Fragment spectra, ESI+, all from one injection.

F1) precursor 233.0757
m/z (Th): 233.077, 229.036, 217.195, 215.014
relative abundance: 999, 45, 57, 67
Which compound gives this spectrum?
Best ion formula, uncertain: C11H14NaO4+. This scan alone may not settle the call. Eluted at 6.9 min.

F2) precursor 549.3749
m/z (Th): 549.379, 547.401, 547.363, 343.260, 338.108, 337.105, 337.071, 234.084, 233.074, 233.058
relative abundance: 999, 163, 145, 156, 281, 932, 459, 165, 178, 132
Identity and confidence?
No confident match or formula. Eluted at 7.3 min.

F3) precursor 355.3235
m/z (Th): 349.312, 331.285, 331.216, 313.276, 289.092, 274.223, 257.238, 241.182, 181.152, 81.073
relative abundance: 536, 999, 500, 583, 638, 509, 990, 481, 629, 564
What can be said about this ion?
Mass differences fit C3H6 to 313.276. Eluted at 7.7 min.

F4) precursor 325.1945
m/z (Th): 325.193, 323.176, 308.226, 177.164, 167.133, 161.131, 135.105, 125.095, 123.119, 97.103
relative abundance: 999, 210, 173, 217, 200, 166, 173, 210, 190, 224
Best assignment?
Low-mass fragments fit 97.103 C7H13+. Eluted at 8.4 min.

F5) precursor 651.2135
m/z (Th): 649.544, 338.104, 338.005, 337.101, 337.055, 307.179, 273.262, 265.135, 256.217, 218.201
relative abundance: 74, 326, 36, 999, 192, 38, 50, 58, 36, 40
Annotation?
Best ion formula, uncertain: C36H36NaO10+. This scan alone may not settle the call. (p = 0.89). Eluted at 9.8 min.

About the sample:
Species: Homo sapiens
Acquired on: maXis
Study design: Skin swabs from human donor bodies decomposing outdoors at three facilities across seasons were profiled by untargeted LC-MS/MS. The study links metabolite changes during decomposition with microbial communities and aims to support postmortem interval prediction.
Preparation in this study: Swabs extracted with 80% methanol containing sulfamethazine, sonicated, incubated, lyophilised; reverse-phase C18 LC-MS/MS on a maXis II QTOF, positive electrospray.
This injection: treatment: decomposition of donor body outdoors; clinical group: deceased; method: reverse phase C18, positive ESI, maXis II; material: skin swab; extract: 80% methanol
Study: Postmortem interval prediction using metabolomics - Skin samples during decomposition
